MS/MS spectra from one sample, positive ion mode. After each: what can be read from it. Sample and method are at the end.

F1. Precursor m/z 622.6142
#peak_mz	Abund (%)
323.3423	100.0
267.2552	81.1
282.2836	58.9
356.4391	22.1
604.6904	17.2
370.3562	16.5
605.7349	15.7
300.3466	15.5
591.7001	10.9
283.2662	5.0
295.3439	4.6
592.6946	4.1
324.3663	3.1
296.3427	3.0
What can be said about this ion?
Best ion formula, uncertain: C40H80NO3+. A better scan would help confirm this. Much of the strong signal is not assigned to this ion. Elutes at 68.9 min.

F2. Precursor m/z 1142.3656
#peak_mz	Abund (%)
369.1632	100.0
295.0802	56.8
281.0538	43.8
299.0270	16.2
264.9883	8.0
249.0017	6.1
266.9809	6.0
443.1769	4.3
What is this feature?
Reads as siloxane background ion. A better scan would help confirm this. Confidence 0.93. Elutes at 69.3 min.

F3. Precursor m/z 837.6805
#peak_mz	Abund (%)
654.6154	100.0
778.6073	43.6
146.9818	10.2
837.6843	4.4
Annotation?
Likely the lipid SM 42:1;O2 (C47H95N2O6P, [M+Na]+). Confidence 0.83. Elutes at 69.3 min.
Fragment ions: 146.9818 C2H5NaO4P+; 778.6073 C44H86NNaO6P+ loss of C3H9N; 837.6843 C47H95N2NaO6P+ (precursor)

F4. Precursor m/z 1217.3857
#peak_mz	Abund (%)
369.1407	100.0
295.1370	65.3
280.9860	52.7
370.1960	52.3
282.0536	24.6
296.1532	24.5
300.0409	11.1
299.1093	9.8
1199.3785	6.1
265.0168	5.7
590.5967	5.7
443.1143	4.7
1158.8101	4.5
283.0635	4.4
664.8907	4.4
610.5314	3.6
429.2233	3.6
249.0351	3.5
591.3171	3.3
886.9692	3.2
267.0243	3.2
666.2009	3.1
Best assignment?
Reads as siloxane background ion. A better scan would help confirm this. Confidence 0.93. Elutes at 69.8 min.

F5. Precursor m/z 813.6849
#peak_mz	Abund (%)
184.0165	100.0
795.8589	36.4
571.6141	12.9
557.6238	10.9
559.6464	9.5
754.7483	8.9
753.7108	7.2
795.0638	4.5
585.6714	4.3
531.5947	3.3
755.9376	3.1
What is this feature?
Likely the lipid SM 42:2;O2 (C47H93N2O6P, [M+H]+). A better scan would help confirm this. Confidence 0.79. Elutes at 70.0 min.
Fragment ions: 184.0165 C7H7NO3P+

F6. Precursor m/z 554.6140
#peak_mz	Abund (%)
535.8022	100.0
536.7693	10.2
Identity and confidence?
Reads as inorganic or metal-containing ion. Confidence 0.80. Elutes at 70.1 min.

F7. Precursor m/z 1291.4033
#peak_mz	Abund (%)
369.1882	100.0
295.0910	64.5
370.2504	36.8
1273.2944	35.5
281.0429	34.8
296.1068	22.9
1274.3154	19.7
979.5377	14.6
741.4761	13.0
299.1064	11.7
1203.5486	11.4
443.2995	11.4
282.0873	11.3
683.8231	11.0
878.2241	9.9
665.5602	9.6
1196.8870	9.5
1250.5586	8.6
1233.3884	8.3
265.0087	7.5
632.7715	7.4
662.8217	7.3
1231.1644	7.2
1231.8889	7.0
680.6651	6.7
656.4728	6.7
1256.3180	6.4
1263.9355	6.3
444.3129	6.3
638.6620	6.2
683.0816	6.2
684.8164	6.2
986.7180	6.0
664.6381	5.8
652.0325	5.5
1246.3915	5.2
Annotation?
Reads as siloxane background ion. A better scan would help confirm this. Confidence 0.93. Elutes at 70.3 min.

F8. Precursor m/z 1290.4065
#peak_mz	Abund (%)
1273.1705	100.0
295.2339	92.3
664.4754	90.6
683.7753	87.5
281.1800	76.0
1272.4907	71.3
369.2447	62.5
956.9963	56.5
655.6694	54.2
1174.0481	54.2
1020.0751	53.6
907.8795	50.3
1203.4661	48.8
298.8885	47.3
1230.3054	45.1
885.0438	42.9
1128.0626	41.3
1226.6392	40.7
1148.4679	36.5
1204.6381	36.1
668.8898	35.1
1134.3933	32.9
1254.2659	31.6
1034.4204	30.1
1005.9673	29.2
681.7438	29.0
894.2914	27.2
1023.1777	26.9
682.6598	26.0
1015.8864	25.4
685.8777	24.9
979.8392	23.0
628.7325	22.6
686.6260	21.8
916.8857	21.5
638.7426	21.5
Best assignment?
Reads as siloxane background ion. A better scan would help confirm this. Confidence 0.93. Elutes at 70.4 min.

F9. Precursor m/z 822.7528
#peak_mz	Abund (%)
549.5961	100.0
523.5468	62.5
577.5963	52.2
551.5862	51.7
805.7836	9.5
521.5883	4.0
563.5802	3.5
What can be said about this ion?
Best ion formula, uncertain: C51H100NO6+. Elutes at 70.4 min.

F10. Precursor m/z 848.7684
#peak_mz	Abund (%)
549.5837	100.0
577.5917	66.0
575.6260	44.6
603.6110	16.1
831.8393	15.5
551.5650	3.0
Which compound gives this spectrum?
The ion is C53H102NO6+. A better scan would help confirm this. Confidence 0.98. Elutes at 70.4 min.
Fragment ions: 577.5917 C39H77O2+

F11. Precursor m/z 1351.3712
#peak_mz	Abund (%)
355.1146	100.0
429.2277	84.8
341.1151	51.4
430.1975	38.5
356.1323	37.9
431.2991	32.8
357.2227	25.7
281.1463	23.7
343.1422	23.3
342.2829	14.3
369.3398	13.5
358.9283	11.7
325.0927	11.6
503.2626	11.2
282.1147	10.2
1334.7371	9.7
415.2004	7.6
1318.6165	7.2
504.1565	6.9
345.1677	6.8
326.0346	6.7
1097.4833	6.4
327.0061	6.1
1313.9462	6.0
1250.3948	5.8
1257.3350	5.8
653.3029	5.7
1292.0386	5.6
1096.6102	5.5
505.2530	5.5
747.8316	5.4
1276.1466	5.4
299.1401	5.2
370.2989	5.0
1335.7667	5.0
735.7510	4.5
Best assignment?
Reads as siloxane background ion. A better scan would help confirm this. Confidence 0.93. Elutes at 70.5 min.

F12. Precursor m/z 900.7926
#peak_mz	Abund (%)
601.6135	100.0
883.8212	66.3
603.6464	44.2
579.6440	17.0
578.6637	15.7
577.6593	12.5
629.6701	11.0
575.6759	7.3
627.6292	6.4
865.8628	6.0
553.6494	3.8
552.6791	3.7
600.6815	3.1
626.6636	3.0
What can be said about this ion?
Best ion formula, uncertain: C57H104NO6+. The selected precursor is its M+2 isotope peak. Elutes at 70.5 min.

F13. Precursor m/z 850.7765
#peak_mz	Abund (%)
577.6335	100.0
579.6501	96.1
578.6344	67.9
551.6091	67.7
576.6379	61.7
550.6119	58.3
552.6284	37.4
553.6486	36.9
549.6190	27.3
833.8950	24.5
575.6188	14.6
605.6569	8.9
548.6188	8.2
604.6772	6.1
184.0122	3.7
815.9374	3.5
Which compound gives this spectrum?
Best ion formula, uncertain: C53H102NO6+. The selected precursor is its M+2 isotope peak. Elutes at 70.6 min.

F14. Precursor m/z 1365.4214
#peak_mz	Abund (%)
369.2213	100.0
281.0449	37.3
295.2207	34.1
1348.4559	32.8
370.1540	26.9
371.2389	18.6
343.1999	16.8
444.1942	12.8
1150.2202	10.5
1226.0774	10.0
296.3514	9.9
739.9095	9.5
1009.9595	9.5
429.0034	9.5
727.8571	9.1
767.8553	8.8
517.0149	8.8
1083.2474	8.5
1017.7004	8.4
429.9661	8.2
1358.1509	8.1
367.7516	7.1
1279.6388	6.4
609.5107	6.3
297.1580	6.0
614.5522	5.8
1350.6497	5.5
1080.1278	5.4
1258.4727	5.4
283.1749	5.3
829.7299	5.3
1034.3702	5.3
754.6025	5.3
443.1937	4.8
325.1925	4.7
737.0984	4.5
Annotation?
Reads as siloxane background ion. A better scan would help confirm this. Confidence 0.93. Elutes at 70.7 min.

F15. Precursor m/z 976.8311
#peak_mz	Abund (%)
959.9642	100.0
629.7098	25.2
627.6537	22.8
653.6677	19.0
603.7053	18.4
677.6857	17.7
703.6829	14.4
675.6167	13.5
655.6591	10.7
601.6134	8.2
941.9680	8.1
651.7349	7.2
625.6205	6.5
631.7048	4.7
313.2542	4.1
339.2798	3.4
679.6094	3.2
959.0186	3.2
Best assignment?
Best ion formula, uncertain: C63H110NO6+. Elutes at 70.8 min.

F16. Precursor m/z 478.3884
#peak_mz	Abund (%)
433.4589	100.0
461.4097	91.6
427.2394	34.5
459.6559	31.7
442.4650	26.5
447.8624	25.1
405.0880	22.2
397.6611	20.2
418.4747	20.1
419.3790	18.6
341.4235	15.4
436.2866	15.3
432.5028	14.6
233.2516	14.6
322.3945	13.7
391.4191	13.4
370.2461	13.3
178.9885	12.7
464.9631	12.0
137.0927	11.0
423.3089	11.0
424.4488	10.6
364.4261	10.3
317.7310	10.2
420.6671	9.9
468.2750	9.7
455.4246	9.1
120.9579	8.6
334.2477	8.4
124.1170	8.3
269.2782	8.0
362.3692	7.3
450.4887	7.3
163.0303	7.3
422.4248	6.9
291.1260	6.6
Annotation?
Best ion formula, uncertain: C29H52NO4+. Much of the strong signal is not assigned to this ion. Elutes at 70.8 min.

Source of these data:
Organism or sample type: Homo sapiens
Instrument: LTQ Orbitrap Velos
Time: 12 h
Treatment: mock infection (no virus)
Material: primary lung fibroblasts
Method: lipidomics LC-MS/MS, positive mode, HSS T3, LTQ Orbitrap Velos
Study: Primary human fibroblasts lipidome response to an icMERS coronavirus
